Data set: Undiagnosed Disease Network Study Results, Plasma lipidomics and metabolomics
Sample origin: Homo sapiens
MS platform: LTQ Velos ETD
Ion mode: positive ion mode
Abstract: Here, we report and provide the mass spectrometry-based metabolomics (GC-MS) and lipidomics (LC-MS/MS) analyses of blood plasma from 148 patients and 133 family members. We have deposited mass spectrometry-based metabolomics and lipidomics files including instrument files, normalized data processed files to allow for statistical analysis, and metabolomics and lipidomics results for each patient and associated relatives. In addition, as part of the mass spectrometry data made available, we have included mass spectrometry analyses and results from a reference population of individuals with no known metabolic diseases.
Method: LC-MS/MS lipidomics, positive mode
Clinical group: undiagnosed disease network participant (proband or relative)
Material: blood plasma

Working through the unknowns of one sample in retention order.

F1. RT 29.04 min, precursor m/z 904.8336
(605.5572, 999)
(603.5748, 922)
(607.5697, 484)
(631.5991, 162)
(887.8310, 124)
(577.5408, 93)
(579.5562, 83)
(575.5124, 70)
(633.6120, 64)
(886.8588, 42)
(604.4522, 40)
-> Ion formula probably C57H110NO6+. Class: Glycerolipids. Confidence 0.85.
Peaks:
- 887.8310 C57H109NO5+•
- 607.5697 C39H75O4+
- 603.5748 C40H75O3+

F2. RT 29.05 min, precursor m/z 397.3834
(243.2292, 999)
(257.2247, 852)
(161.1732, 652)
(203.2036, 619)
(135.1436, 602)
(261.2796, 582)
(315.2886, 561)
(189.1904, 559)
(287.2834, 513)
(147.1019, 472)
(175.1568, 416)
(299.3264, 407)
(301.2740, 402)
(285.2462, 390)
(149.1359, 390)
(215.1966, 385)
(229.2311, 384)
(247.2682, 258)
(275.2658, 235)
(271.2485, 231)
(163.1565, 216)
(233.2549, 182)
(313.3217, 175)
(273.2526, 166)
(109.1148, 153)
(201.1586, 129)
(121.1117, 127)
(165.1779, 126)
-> Ion formula probably C29H49+. A better scan would help confirm this. Much of the strong signal is not assigned to this ion.

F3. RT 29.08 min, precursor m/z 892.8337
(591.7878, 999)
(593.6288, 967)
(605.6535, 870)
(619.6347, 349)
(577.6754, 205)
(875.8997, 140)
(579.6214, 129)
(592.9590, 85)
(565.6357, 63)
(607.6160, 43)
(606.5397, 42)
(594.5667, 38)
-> Ion formula probably C56H110NO6+.

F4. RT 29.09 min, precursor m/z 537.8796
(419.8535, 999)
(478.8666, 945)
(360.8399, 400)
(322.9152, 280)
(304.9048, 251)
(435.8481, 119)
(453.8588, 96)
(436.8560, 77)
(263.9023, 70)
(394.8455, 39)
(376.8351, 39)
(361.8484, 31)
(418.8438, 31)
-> Likely inorganic or metal-containing ion. Confidence 0.80.

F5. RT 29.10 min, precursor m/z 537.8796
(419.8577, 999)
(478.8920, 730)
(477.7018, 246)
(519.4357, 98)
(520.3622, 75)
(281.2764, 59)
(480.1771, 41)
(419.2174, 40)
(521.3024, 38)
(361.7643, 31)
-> Likely inorganic or metal-containing ion. Confidence 0.80.

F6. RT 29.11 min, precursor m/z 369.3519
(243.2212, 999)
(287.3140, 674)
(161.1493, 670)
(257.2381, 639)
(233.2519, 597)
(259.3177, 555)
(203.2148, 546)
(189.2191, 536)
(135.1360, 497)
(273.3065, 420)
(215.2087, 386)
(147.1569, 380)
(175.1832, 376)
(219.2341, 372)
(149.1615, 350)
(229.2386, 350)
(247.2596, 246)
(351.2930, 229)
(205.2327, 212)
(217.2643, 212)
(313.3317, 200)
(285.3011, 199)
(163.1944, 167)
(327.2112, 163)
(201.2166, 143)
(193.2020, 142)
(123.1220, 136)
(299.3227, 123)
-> Ion formula probably C27H45+. A better scan would help confirm this. Much of the strong signal is not assigned to this ion.

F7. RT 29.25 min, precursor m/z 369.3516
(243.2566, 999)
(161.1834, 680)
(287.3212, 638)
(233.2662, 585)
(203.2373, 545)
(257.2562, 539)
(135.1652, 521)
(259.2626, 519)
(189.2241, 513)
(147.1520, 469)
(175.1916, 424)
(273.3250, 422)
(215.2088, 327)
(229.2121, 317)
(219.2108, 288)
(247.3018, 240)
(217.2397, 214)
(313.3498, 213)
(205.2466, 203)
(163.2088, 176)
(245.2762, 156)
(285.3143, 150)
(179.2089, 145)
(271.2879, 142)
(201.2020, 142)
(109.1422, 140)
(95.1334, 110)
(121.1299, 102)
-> Ion formula probably C27H45+. A better scan would help confirm this. Much of the strong signal is not assigned to this ion.

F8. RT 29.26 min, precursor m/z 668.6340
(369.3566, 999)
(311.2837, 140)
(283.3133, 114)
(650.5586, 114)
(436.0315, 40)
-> The ion is C45H82NO2+.

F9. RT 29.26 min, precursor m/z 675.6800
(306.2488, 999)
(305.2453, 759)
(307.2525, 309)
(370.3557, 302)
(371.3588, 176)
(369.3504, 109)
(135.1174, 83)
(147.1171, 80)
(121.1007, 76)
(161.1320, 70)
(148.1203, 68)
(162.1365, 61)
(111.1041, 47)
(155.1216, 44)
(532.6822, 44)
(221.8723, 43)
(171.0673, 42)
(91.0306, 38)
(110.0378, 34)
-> Fragments with one fitting formula: 161.1320 C12H17+, 147.1171 C11H15+, 135.1174 C10H15+, 121.1007 C9H13+.

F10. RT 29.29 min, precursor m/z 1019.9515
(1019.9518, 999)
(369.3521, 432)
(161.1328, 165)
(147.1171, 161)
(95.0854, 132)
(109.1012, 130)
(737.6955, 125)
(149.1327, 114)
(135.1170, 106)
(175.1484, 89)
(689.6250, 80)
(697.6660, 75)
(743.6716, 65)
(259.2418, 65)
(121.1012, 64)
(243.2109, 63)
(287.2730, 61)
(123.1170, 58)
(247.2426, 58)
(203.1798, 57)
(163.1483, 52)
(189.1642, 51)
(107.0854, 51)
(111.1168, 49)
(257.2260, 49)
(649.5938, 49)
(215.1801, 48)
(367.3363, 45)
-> Likely formula C72H122O2 ([M+H]+, ion C72H123O2+). A better scan would help confirm this. Confidence 0.71.
Structure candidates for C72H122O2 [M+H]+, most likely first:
- CC(C)CCCC(C)C1CCC2C3CC=C4CC(CCCCCCCCC=CCCCCCCCC(=O)OC5CCC6(C)C(=CCC7C6CCC6(C)C(C(C)CCCC(C)C)CCC76)C5)CCC4(C)C3CCC12C (25%)
- other (75%)
Peaks:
- 1019.9518 C72H123O2+ precursor
- 743.6716 C52H87O2+
- 737.6955 C54H89+
- 697.6660 C51H85+
- 689.6250 C48H81O2+
- 649.5938 C45H77O2+
- 369.3521 C27H45+
- 367.3363 C27H43+
- 287.2730 C21H35+
- 259.2418 C19H31+
- 257.2260 C19H29+
- 247.2426 C18H31+
- 243.2109 C18H27+
- 215.1801 C16H23+
- 203.1798 C15H23+
- 189.1642 C14H21+
- 175.1484 C13H19+
- 163.1483 C12H19+
- 161.1328 C12H17+
- 149.1327 C11H17+
- 147.1171 C11H15+
- 135.1170 C10H15+
- 123.1170 C9H15+
- 121.1012 C9H13+
- 111.1168 C8H15+
- 109.1012 C8H13+
- 107.0854 C8H11+
- 95.0854 C7H11+

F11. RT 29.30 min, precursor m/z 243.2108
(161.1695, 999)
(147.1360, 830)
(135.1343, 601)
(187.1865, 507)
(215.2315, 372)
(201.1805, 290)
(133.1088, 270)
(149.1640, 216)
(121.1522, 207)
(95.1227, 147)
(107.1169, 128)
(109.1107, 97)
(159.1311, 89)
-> The ion is C18H27+. A better scan would help confirm this. Much of the strong signal is not assigned to this ion.

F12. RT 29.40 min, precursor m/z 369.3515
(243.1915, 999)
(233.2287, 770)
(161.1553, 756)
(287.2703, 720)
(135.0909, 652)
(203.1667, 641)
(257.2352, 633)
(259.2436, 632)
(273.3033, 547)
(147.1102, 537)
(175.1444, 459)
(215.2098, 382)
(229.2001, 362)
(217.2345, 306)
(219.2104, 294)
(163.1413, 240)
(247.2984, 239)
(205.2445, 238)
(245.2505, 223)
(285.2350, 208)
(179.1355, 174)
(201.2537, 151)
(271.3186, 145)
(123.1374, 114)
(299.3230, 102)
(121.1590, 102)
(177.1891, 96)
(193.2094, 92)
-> Ion formula probably C27H45+. A better scan would help confirm this. Much of the strong signal is not assigned to this ion.

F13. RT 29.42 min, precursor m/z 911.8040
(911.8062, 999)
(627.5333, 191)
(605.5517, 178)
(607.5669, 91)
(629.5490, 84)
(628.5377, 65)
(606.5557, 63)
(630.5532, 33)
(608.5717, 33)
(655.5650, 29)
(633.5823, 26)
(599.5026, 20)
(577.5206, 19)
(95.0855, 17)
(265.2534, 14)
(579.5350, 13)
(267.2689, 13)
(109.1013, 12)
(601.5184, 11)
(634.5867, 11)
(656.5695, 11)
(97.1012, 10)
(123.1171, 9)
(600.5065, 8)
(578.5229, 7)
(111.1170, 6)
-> Likely formula C57H108O6 ([M+Na]+, ion C57H108NaO6+). Confidence 0.87.
Peaks:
- 911.8062 C57H108NaO6+ precursor
- 655.5650 C41H76NaO4+
- 627.5333 C39H72NaO4+
- 599.5026 C37H68NaO4+
- 577.5206 C37H69O4+
- 267.2689 C18H35O+
- 265.2534 C18H33O+
- 123.1171 C9H15+
- 109.1013 C8H13+
- 97.1012 C7H13+
- 95.0855 C7H11+

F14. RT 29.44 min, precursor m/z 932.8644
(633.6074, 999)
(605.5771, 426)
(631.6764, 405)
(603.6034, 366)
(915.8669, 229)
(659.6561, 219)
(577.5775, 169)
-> Ion formula probably C59H114NO6+. Confidence 0.77.
Peaks:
- 915.8669 C59H113NO5+•
- 631.6764 C44H87O+

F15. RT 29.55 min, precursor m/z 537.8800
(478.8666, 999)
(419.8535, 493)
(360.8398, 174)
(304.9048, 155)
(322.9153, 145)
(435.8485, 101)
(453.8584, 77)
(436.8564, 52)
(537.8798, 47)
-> Likely inorganic or metal-containing ion. Confidence 0.80.
